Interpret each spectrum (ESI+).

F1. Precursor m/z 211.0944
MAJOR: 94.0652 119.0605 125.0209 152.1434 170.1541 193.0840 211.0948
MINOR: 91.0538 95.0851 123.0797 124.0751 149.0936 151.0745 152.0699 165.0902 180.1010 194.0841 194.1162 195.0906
Tentative composition C9H16NaO4+. This spectrum alone may not be enough to confirm it. Some main peaks are unassigned, so the spectrum may be mixed. It comes off at 232 s.

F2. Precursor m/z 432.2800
MAJOR: 89.0598 [C4H9O2+ (piece *CCOCCO)] 133.0860 [C6H13O3+ (piece *CCOCCOCCO)]
MINOR: 87.0443 [C4H7O2+] 90.0633 134.0894 177.1124 [C8H17O4+ (piece *CCOCCOCCOCCO)] 415.2542 [C18H39O10+ (NH3 lost)]
Likely Nonaethylene glycol, OCCOCCOCCOCCOCCOCCOCCOCCOCCO (C18H38O10, [M+NH4]+). Likely class: Organooxygen compounds. It comes off at 229 s.
Structure candidates for C18H38O10 [M+NH4]+, most likely first: Nonaethylene glycol, OCCOCCOCCOCCOCCOCCOCCOCCOCCO: 0.87 | something else: 0.13

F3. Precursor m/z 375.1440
MAJOR: 357.1359 [C20H21O6+ (H2O lost)] 375.1471 [C20H23O7+ (precursor)]
MINOR: 83.0494 [C5H7O+] 95.0493 [C6H7O+] 109.0648 [C7H9O+] 111.0446 [C6H7O2+] 119.0864 [C9H11+] 123.0807 [C8H11O+] 135.0805 [C9H11O+] 137.0600 [C8H9O2+] 151.0753 [C9H11O2+] 157.1015 [C12H13+] 159.1165 [C12H15+] 173.0963 [C12H13O+] 175.0753 [C11H11O2+] 187.1124 [C13H15O+] 205.0869 [C12H13O3+] 207.1014 [C12H15O3+] 215.1078 [C14H15O2+] 217.0855 [C13H13O3+] 231.1006 [C14H15O3+] 235.0972 [C13H15O4+] 249.1107 [C14H17O4+] 259.0960 [C15H15O4+] 277.1071 [C15H17O5+ (C5H6O2 lost)] 295.0823 [C14H15O7+ (C6H8 lost)] 295.1173 [C15H19O6+ (C5H4O lost)] 305.1016 [C16H17O6+ (C4H6O lost)] 323.1129 [C16H19O7+ (C4H4 lost)] 329.1417 330.1374 340.1130 341.0852 341.1225 358.1323 358.1714
Tentative composition C20H23O7+. May be an in-source fragment. It comes off at 229 s.

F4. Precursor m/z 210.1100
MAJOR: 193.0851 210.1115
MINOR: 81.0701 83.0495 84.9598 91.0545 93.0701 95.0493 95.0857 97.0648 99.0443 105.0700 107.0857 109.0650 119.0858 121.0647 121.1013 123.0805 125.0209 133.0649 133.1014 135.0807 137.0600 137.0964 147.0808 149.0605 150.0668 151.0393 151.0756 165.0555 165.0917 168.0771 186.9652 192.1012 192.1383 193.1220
Ion formula C9H17NNaO3+; adduct and structure open. Another ion of the same compound would help confirm this. It comes off at 228 s.

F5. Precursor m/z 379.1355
MAJOR: 315.1231 [C18H19O5+ (CH2O2 + H2O lost)] 361.1299 [C19H21O7+ (H2O lost)] 362.1246 362.1658 379.1387 [C19H23O8+ (precursor)]
MINOR: 119.0861 [C9H11+] 125.0599 [C7H9O2+] 159.0814 [C11H11O+] 169.1016 [C13H13+] 171.1171 [C13H15+] 187.1121 [C13H15O+] 197.0960 [C14H13O+] 199.1120 [C14H15O+] 201.0911 [C13H13O2+] 211.1124 [C15H15O+] 215.1068 [C14H15O2+] 227.1074 [C15H15O2+] 241.1222 [C16H17O2+] 243.1012 [C15H15O3+] 255.1014 [C16H15O3+] 269.1169 [C17H17O3+] 271.1329 [C17H19O3+] 273.1122 [C16H17O4+] 287.1281 [C17H19O4+ (C2H4O4 lost)] 297.1131 [C18H17O4+ (CH6O4 lost)] 315.1599 316.1202 325.1435 333.1355 [C18H21O6+ (CH2O2 lost)] 334.1315 343.1189 [C19H19O6+ (2 H2O lost)] 344.1161 344.1550 347.1195 361.1705 363.1490
Tentative composition C19H23O8+. A better scan would help confirm this. It comes off at 231 s.

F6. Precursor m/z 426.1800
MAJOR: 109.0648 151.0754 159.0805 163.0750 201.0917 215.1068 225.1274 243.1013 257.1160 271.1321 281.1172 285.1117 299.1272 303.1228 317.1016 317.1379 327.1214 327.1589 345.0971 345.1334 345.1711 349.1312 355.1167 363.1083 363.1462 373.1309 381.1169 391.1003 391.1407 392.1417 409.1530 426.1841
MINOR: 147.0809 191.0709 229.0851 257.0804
Likely calcium adduct ion: CaC16H35N2O6Cl+. It comes off at 231 s.

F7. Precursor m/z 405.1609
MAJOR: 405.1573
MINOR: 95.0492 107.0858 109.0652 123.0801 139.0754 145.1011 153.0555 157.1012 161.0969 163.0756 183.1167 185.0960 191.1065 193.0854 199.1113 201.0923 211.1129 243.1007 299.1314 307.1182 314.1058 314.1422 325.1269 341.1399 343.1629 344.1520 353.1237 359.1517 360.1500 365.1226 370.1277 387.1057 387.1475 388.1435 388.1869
By mass alone: 157.1012 C12H13+, 153.0555 C8H9O3+, 145.1011 C11H13+, 107.0858 C8H11+. Formula: undetermined. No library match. It comes off at 231 s.

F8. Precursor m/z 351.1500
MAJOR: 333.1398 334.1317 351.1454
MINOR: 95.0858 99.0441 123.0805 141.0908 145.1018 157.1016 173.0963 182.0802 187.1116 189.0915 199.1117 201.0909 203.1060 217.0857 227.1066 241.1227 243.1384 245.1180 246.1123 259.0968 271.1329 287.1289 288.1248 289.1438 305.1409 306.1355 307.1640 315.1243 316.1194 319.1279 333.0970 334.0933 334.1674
Mass differences fit H2O to 333.1398. By mass alone: 157.1016 C12H13+, 145.1018 C11H13+, 95.0858 C7H11+. Formula: undetermined. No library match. It comes off at 230 s.

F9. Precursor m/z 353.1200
MAJOR: 109.0650 [C7H9O+] 133.1014 [C10H13+] 145.1015 [C11H13+] 157.1016 [C12H13+] 159.0804 [C11H11O+] 163.0756 [C10H11O2+] 164.0710 171.1168 [C13H15+] 177.0916 [C11H13O2+] 187.0757 [C12H11O2+] 187.1113 [C13H15O+] 201.0909 [C13H13O2+] 203.1066 [C13H15O2+] 215.1069 [C14H15O2+] 217.1237 [C14H17O2+] 227.1063 [C15H15O2+] 229.0863 [C14H13O3+] 229.1225 [C15H17O2+] 230.1405 245.1187 [C15H17O3+] 261.1119 [C15H17O4+ (C2H4O4 lost)] 275.1289 [C16H19O4+ (CH2O4 lost)] 289.1089 [C16H17O5+ (CH2O2 + H2O lost)] 301.1058 307.1205 308.1138 308.1504 309.1436 318.1357 319.1182 335.1140 [C17H19O7+ (H2O lost)] 335.1542 336.1088 336.1464 337.1258 353.1223 [C17H21O8+ (precursor)]
Tentative composition C17H21O8+. A better scan would help confirm this. It comes off at 232 s.

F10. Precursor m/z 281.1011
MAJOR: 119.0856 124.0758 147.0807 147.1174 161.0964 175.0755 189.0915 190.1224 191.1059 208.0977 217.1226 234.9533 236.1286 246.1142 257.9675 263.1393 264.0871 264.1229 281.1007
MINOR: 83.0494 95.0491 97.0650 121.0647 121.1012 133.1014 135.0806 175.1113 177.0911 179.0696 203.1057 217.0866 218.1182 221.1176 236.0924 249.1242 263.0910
Mass differences fit H2O to 263.0910, CH2O2 + H2O to 217.0866. By mass alone: 147.1174 C11H15+, 133.1014 C10H13+, 121.1012 C9H13+, 119.0856 C9H11+. Formula: undetermined. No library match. It comes off at 229 s.

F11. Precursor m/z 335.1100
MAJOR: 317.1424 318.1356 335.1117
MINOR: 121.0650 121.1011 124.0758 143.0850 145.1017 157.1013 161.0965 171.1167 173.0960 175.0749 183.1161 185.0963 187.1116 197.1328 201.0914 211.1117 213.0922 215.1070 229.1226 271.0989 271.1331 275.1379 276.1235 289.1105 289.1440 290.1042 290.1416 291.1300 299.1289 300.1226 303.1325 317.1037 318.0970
Tentative composition C15H20NaO7+. It comes off at 224 s.

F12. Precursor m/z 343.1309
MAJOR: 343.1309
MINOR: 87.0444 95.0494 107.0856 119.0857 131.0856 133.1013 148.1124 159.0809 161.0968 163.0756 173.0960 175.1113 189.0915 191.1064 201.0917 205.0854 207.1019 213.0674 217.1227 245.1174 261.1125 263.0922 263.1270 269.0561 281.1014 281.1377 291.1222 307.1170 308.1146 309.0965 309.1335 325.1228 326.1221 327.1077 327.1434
Likely calcium adduct ion: CaC14H25NO6+. It comes off at 227 s.

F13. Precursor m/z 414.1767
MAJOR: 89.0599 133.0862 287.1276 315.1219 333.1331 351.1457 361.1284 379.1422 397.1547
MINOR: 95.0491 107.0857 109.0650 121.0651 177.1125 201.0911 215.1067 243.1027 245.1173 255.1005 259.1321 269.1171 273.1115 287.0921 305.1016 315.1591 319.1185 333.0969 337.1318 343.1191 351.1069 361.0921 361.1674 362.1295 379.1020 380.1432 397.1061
Mass differences fit H2O + NH3 to 379.1422. By mass alone: 107.0857 C8H11+, 89.0599 C4H9O2+. Formula: undetermined. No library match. It comes off at 230 s.

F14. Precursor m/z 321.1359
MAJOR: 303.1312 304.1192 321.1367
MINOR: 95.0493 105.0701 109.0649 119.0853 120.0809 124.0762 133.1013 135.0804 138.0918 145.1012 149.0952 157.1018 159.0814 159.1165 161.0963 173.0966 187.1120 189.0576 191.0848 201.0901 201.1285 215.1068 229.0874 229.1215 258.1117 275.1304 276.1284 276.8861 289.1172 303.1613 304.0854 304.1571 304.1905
Mass differences fit CH2O2 to 275.1304. By mass alone: 159.1165 C12H15+, 157.1018 C12H13+, 145.1012 C11H13+, 138.0918 C8H12NO+, 133.1013 C10H13+, 124.0762 C7H10NO+, 120.0809 C8H10N+, 119.0853 C9H11+, 105.0701 C8H9+. Formula: undetermined. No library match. It comes off at 229 s.

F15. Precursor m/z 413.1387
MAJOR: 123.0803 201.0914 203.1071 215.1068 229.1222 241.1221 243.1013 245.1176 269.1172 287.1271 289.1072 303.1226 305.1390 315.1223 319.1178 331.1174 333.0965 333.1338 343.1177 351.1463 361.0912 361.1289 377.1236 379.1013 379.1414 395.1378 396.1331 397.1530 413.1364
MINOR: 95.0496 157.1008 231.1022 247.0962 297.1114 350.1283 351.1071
By mass alone: 157.1008 C12H13+, 95.0496 C6H7O+. Formula: undetermined. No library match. It comes off at 229 s.

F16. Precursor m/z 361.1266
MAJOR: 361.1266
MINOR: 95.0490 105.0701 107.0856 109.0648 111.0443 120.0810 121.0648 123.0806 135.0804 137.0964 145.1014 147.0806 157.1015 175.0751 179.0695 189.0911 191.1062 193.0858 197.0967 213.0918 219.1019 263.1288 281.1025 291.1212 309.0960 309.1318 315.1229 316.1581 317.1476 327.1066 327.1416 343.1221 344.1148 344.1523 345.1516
Mass differences fit CH2O2 to 315.1229. By mass alone: 157.1015 C12H13+, 145.1014 C11H13+, 120.0810 C8H10N+, 107.0856 C8H11+, 105.0701 C8H9+. Formula: undetermined. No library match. It comes off at 228 s.

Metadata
Source given for the study: environmental samples
Acquired on: Q Exactive
Preparation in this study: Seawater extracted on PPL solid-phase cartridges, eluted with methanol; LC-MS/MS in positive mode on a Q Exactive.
Material: seawater dissolved organic matter
Method: positive mode
Extract: PPL solid-phase extraction
Dataset: Marine DOM Hawaii K-Bay Survey
Tags: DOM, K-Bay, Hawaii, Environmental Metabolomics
